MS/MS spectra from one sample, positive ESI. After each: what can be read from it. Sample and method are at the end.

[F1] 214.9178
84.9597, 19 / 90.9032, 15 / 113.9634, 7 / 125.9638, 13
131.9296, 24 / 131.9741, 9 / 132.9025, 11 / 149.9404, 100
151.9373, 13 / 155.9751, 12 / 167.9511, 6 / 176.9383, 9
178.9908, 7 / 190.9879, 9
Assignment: Reads as inorganic or metal-containing ion. Elutes at 12.0 min.

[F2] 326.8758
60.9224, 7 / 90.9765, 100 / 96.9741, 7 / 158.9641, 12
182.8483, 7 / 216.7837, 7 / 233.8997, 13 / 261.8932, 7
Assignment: Likely salt cluster ion: C2H6O6Cl2Na4K+. Elutes at 11.6 min.

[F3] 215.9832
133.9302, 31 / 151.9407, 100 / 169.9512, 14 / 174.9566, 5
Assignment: Reads as inorganic or metal-containing ion. Elutes at 8.1 min.

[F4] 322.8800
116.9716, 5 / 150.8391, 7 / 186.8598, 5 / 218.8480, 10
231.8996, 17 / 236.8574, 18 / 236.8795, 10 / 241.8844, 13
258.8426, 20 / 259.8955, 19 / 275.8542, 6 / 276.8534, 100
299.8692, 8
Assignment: Reads as inorganic or metal-containing ion. Elutes at 11.9 min.

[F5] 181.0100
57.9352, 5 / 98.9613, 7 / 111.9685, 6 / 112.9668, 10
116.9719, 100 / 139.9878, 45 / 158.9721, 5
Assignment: Reads as inorganic or metal-containing ion. Elutes at 8.3 min.

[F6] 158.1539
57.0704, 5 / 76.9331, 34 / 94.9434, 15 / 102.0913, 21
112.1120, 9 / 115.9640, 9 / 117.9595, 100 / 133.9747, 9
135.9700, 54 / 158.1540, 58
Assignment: Ion formula probably C9H20NO+. Some main peaks are unassigned, so the spectrum may be mixed. Elutes at 8.3 min.

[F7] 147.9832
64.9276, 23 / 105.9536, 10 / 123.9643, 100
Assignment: Reads as inorganic or metal-containing ion. Elutes at 10.3 min.

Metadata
Organism: Homo sapiens
Instrument: Q Exactive
Preparation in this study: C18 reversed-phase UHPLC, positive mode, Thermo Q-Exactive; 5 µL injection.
Run details: time: 10:00; method: C18 reversed-phase, positive mode, Q Exactive
Dataset: SEED - - part 1 Jan 2018
Tags: SEED, Human
